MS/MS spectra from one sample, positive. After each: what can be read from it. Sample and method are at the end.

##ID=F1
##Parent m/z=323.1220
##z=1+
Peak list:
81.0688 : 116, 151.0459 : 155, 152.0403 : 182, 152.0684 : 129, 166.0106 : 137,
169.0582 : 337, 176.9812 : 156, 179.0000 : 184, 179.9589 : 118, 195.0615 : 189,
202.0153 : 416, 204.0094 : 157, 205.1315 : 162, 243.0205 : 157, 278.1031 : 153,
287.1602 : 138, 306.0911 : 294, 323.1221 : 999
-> Ion formula probably C13H20N2NaO6+. The call may need more than this one scan.

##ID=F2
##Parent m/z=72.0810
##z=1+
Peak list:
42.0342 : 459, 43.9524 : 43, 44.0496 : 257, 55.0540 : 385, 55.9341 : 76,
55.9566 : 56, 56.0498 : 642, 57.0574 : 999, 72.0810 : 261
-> C4H10N+; most likely C4H9N as [M+H]+. No structure assigned.
Peaks: 42.0342: C2H4N+ (loss of C2H6); 44.0496: C2H6N+ (loss of C2H4); 55.0540: C4H7+ (loss of NH3); 56.0498: C3H6N+ (loss of CH4); 72.0810: C4H10N+ (precursor)

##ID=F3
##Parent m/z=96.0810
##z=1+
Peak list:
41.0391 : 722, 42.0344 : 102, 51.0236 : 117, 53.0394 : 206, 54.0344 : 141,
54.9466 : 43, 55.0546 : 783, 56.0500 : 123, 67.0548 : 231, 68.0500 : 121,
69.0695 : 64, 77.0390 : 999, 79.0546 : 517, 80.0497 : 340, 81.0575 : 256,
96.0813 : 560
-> Ion formula C6H10N+; adduct and structure open.
Peaks: 41.0391: C3H5+ (loss of C3H5N); 42.0344: C2H4N+ (loss of C4H6); 51.0236: C4H3+ (loss of C2H7N); 53.0394: C4H5+ (loss of C2H5N); 54.0344: C3H4N+ (loss of C3H6); 55.0546: C4H7+ (loss of C2H3N); 56.0500: C3H6N+ (loss of C3H4); 67.0548: C5H7+ (loss of CH3N); 68.0500: C4H6N+ (loss of C2H4); 69.0695: C5H9+ (loss of HCN); 79.0546: C6H7+ (loss of NH3); 80.0497: C5H6N+ (loss of CH4); 96.0813: C6H10N+ (precursor)

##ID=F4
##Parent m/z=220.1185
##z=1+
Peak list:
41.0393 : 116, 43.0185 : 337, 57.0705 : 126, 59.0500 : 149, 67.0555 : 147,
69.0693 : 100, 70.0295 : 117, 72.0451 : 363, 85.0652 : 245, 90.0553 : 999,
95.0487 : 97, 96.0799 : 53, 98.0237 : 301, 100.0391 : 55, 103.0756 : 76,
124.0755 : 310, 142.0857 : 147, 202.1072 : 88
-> [M+H]+ of C9H17NO5, probably pantothenic acid, CC(C)(CO)C(O)C(=O)NCCC(=O)O.
Peaks: 41.0393: C3H5+; 43.0185: C2H3O+; 57.0705: C4H9+; 59.0500: C3H7O+; 69.0693: C5H9+; 70.0295: C3H4NO+; 72.0451: C3H6NO+; 85.0652: C5H9O+; 90.0553: C3H8NO2+; 95.0487: C6H7O+; 96.0799: C6H10N+; 98.0237: C4H4NO2+; 100.0391: C4H6NO2+; 103.0756: C5H11O2+ from *C(O)C(C)(C)CO; 124.0755: C7H10NO+ (loss of C2H8O4); 142.0857: C7H12NO2+ (loss of C2H6O3); 202.1072: C9H16NO4+ (loss of H2O)
Structure candidates for C9H17NO5 [M+H]+, most likely first: pantothenic acid, CC(C)(CO)C(O)C(=O)NCCC(=O)O: 0.87; something else: 0.13

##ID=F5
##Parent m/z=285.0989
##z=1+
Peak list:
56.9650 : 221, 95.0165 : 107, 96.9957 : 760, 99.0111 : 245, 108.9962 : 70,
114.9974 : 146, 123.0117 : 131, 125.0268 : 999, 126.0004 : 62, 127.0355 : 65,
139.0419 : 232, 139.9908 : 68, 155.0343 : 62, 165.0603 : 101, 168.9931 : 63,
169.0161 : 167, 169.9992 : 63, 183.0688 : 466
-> Probably not a sample metabolite as such: calcium adduct ion, CaC10H19N3O4+.

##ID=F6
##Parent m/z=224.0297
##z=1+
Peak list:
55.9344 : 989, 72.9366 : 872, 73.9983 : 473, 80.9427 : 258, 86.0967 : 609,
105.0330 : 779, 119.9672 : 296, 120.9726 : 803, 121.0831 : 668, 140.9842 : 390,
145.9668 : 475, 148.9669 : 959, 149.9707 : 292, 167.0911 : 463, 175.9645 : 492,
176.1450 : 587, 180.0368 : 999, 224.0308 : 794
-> Small ions: 105.0330 C7H5O+. Often a marker: 105.0330 (benzoyl); isomers are possible.

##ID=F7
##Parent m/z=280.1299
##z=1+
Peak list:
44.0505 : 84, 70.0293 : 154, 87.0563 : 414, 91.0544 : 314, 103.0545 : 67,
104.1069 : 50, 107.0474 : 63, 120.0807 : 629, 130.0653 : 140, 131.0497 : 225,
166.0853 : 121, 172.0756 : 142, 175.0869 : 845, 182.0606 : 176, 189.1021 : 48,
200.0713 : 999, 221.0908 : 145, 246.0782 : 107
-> Likely asparaginyl-phenylalanine, NC(=O)CC(N)C(=O)NC(Cc1ccccc1)C(=O)O or a close isomer (C13H17N3O4, [M+H]+).
Peaks: 70.0293: C3H4NO+; 91.0544: C7H7+; 103.0545: C8H7+; 104.1069: C5H14NO+; 120.0807: C8H10N+; 130.0653: C9H8N+; 131.0497: C9H7O+; 166.0853: C9H12NO2+; 172.0756: C11H10NO+; 175.0869: C10H11N2O+; 182.0606: C12H8NO+ (loss of CH10N2O3); 189.1021: C11H13N2O+ (loss of C2H5NO3); 221.0908: C11H13N2O3+ (loss of C2H5NO)
Structure candidates for C13H17N3O4 [M+H]+, most likely first: asparaginyl-phenylalanine, NC(=O)CC(N)C(=O)NC(Cc1ccccc1)C(=O)O: 0.77; something else: 0.23

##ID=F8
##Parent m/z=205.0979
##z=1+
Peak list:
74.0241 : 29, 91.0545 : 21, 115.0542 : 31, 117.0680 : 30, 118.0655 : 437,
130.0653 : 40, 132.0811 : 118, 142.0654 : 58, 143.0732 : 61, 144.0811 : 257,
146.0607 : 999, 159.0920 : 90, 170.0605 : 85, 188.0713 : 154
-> [M+H]+ of C11H12N2O2, probably Tryptophan, NC(Cc1c[nH]c2ccccc12)C(=O)O.
Peaks: 118.0655: C8H8N+ from *c1c[nH]c2ccccc12; 132.0811: C9H10N+ from *Cc1c[nH]c2ccccc12; 142.0654: C10H8N+ (loss of CH5NO2); 144.0811: C10H10N+ (loss of CH3NO2); 146.0607: C9H8NO+ (loss of C2H5NO); 159.0920: C10H11N2+ tryptophan immonium; 170.0605: C11H8NO+ (loss of H2O + NH3); 188.0713: C11H10NO2+ (loss of NH3)
Structure candidates for C11H12N2O2 [M+H]+, most likely first: Tryptophan, NC(Cc1c[nH]c2ccccc12)C(=O)O: 0.83; something else: 0.17

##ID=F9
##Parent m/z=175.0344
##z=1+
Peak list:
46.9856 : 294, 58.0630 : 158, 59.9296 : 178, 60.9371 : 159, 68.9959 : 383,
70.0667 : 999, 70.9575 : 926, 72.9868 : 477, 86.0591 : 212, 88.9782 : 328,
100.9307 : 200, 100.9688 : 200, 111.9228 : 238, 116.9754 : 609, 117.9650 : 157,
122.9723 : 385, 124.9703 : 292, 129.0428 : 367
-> Likely inorganic or metal-containing ion.

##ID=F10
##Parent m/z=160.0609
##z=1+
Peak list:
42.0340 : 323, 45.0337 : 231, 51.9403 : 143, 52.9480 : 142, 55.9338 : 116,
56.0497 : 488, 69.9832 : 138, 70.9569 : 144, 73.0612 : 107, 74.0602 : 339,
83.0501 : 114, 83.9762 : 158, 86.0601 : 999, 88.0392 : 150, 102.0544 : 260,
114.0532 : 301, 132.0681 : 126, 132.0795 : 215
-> C6H10NO4+; most likely C6H9NO4 as [M+H]+. No structure assigned.
Peaks: 42.0340: C2H4N+; 45.0337: C2H5O+; 56.0497: C3H6N+; 74.0602: C3H8NO+ (loss of C3H2O3); 86.0601: C4H8NO+ (loss of C2H2O3); 88.0392: C3H6NO2+ (loss of C3H4O2); 102.0544: C4H8NO2+ (loss of C2H2O2)
Structure candidates for C6H11NO5 [M+H-H2O]+, most likely first: N-(2-hydroxyethyl)iminodiacetic acid, O=C(O)CN(CCO)CC(=O)O: 0.16; something else: 0.84

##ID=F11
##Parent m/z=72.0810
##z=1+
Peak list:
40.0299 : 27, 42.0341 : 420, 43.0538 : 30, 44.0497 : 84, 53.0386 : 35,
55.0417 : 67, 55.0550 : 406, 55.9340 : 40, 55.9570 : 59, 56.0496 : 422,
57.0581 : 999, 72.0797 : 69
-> Ion formula probably C4H10N+. The call may need more than this one scan.
Peaks: 42.0341: C2H4N+ (loss of C2H6); 44.0497: C2H6N+ (loss of C2H4); 55.0550: C4H7+ (loss of NH3); 56.0496: C3H6N+ (loss of CH4); 72.0797: C4H10N+ (precursor)

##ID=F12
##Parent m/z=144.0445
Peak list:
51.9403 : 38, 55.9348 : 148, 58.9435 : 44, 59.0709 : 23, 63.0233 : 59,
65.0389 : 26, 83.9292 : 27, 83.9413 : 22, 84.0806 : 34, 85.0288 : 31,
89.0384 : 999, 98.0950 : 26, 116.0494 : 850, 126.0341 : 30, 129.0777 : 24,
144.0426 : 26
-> C9H6NO+; most likely C9H5NO as [M+H]+. No structure assigned.
Peaks: 63.0233: C5H3+ (loss of C4H3NO); 89.0384: C7H5+ (loss of C2HNO); 116.0494: C8H6N+ (loss of CO); 144.0426: C9H6NO+ (precursor)

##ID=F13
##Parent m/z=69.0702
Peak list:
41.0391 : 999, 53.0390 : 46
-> Ion formula C5H9+; adduct and structure open. Possibly formed in the source.
Peaks: 41.0391: C3H5+ (loss of C2H4); 53.0390: C4H5+ (loss of CH4)

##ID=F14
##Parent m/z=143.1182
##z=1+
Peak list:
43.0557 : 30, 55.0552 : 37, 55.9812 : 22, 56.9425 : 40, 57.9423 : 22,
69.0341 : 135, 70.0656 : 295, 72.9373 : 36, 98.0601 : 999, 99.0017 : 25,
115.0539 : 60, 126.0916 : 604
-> [M+H]+ of C7H14N2O, probably 1-(3-aminopropyl)pyrrolidin-2-one, NCCCN1CCCC1=O.
Peaks: 69.0341: C4H5O+ (loss of C3H10N2); 70.0656: C4H8N+ pyrrolinium (proline/pyrrolidine immonium); 98.0601: C5H8NO+ (loss of C2H7N); 126.0916: C7H12NO+ (loss of NH3)
Structure candidates for C7H14N2O [M+H]+, most likely first: 1-(3-aminopropyl)pyrrolidin-2-one, NCCCN1CCCC1=O: 0.75; something else: 0.25

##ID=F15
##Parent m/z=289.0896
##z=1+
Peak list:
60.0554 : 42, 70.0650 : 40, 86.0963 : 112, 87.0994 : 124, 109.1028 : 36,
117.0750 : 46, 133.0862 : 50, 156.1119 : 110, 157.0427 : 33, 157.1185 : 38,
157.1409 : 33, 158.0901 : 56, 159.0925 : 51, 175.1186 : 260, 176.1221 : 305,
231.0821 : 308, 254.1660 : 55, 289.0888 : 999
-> Small ions: 133.0862 C6H13O3+, 86.0963 C5H12N+, 70.0650 C4H8N+. Often a marker: 133.0862 (polyethylene glycol unit), 86.0963 (leucine or isoleucine immonium); isomers are possible.

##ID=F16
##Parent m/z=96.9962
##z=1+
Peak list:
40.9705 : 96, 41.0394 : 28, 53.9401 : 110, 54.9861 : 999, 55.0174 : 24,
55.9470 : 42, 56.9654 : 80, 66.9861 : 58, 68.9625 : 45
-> Likely inorganic or metal-containing ion.

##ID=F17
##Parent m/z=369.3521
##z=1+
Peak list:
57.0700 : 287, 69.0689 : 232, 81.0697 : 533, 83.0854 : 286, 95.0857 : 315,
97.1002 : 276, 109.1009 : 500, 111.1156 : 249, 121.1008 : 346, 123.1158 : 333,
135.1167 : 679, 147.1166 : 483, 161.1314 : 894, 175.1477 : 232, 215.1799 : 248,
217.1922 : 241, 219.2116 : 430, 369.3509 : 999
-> [M+H-2H2O]+ of C27H48O2; a weak lead is 5-beta-cholestan-3-beta,6-beta-diol, CC(C)CCCC(C)C1CCC2C3CC(O)C4CC(O)CCC4(C)C3CCC12C or something close to it.
Peaks: 57.0700: C4H9+; 69.0689: C5H9+; 81.0697: C6H9+; 83.0854: C6H11+; 95.0857: C7H11+; 97.1002: C7H13+; 109.1009: C8H13+; 121.1008: C9H13+; 123.1158: C9H15+; 135.1167: C10H15+; 147.1166: C11H15+; 161.1314: C12H17+; 175.1477: C13H19+; 215.1799: C16H23+; 369.3509: C27H45+ (precursor)
Structure candidates, most likely first: Cholesterol, CC(C)CCCC(C)C1CCC2C3CC=C4CC(O)CCC4(C)C3CCC12C as [M+H-H2O]+: 0.30; 5-beta-cholestan-3-beta,6-beta-diol, CC(C)CCCC(C)C1CCC2C3CC(O)C4CC(O)CCC4(C)C3CCC12C as [M+H-2H2O]+: 0.05; something else: 0.65

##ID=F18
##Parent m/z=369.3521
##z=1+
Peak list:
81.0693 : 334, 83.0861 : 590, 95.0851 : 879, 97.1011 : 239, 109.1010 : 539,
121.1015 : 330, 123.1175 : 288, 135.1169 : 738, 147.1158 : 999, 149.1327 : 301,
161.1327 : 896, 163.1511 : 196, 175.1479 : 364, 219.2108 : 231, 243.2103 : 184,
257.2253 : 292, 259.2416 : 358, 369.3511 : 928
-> Small ions: 161.1327 C12H17+, 149.1327 C11H17+, 135.1169 C10H15+, 109.1010 C8H13+, 97.1011 C7H13+, 95.0851 C7H11+.

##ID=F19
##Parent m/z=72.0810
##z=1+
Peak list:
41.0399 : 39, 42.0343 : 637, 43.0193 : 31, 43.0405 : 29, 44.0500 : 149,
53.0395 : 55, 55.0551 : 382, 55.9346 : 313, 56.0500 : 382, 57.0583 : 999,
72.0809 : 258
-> Ion formula probably C4H10N+. The call may need more than this one scan.
Peaks: 42.0343: C2H4N+ (loss of C2H6); 44.0500: C2H6N+ (loss of C2H4); 55.0551: C4H7+ (loss of NH3); 56.0500: C3H6N+ (loss of CH4); 72.0809: C4H10N+ (precursor)

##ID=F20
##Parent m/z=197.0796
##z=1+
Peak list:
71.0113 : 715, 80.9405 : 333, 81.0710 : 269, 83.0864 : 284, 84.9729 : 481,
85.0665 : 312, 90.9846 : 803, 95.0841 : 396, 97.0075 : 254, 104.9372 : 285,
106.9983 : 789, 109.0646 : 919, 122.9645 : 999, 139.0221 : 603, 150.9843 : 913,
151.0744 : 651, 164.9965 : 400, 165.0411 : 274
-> Losses from the precursor: CH2O2 to 151.0744. Small ions: 109.0646 C7H9O+.

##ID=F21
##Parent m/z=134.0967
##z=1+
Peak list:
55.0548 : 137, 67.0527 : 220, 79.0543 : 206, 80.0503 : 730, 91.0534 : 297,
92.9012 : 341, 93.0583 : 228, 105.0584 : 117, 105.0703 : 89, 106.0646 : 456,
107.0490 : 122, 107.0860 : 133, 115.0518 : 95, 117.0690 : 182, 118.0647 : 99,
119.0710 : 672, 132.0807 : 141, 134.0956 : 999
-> Ion formula probably C9H12N+. The call may need more than this one scan.
Peaks: 55.0548: C4H7+ (loss of C5H5N); 79.0543: C6H7+ (loss of C3H5N); 80.0503: C5H6N+ (loss of C4H6); 91.0534: C7H7+ (loss of C2H5N); 105.0703: C8H9+ (loss of CH3N); 106.0646: C7H8N+ (loss of C2H4); 107.0860: C8H11+ (loss of HCN); 117.0690: C9H9+ (loss of NH3); 118.0647: C8H8N+ (loss of CH4); 134.0956: C9H12N+ (precursor)

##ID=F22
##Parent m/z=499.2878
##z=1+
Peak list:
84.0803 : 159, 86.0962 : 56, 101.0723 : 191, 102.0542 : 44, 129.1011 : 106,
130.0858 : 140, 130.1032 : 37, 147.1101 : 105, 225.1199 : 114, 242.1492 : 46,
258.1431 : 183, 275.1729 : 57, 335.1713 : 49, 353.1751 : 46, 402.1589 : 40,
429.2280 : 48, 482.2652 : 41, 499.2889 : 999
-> C22H39N6O7+; most likely C22H38N6O7 as [M+H]+. No structure assigned.
Peaks: 84.0803: C5H10N+; 86.0962: C5H12N+; 102.0542: C4H8NO2+; 130.0858: C6H12NO2+; 225.1199: C6H17N4O5+; 242.1492: C11H20N3O3+; 258.1431: C9H18N6O3+•; 335.1713: C16H23N4O4+; 499.2889: C22H39N6O7+ (precursor)
Structure candidates for C22H38N6O7 [M+H]+, most likely first: CC(C)CC(NC(=O)C1CCC(=O)N1)C(=O)NC(CCC(N)=O)C(=O)NC(CCCCN)C(=O)O (in silico): 0.09; CCC(C)C(NC(=O)C1CCC(=O)N1)C(=O)NC(CCC(N)=O)C(=O)NC(CCCCN)C(=O)O (in silico): 0.08; something else: 0.83

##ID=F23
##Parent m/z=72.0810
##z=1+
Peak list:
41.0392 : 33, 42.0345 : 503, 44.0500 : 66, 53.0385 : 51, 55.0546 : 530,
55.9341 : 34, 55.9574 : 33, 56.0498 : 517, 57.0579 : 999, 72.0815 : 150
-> C4H10N+; most likely C4H9N as [M+H]+. No structure assigned.
Peaks: 42.0345: C2H4N+ (loss of C2H6); 44.0500: C2H6N+ (loss of C2H4); 55.0546: C4H7+ (loss of NH3); 56.0498: C3H6N+ (loss of CH4); 72.0815: C4H10N+ (precursor)

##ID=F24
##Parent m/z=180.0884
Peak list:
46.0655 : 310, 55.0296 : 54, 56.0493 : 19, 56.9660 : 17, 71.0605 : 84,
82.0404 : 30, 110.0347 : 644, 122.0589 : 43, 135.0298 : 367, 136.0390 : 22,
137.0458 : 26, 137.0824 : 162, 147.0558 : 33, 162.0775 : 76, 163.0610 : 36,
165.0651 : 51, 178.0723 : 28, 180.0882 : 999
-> Tentatively CN(C)c1nc2nc[nH]c2c(=O)[nH]1 (C7H9N5O, [M+H]+).
Peaks: 55.0296: C2H3N2+; 71.0605: C3H7N2+; 82.0404: C3H4N3+ (loss of C4H6N2O); 110.0347: C4H4N3O+ (loss of C3H6N2); 135.0298: C5H3N4O+ (loss of C2H7N); 137.0458: C5H5N4O+ (loss of C2H5N); 137.0824: C6H9N4+ (loss of HNCO); 162.0775: C7H8N5+ (loss of H2O); 163.0610: C7H7N4O+ (loss of NH3); 180.0882: C7H10N5O+ (precursor)
Structure candidates for C7H9N5O [M+H]+, most likely first: CN(C)c1nc2nc[nH]c2c(=O)[nH]1: 0.62; something else: 0.38

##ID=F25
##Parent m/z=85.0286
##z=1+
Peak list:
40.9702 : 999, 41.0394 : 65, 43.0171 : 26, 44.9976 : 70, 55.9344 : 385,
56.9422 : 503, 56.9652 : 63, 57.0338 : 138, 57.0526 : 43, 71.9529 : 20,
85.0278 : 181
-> Ion formula probably C4H5O2+. The call may need more than this one scan. Some main peaks are unassigned, so the spectrum may be mixed.

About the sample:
Species: Homo sapiens
Acquired on: 6545 Q-TOF LC/MS
Sample: dose: 15 uL injection
Study: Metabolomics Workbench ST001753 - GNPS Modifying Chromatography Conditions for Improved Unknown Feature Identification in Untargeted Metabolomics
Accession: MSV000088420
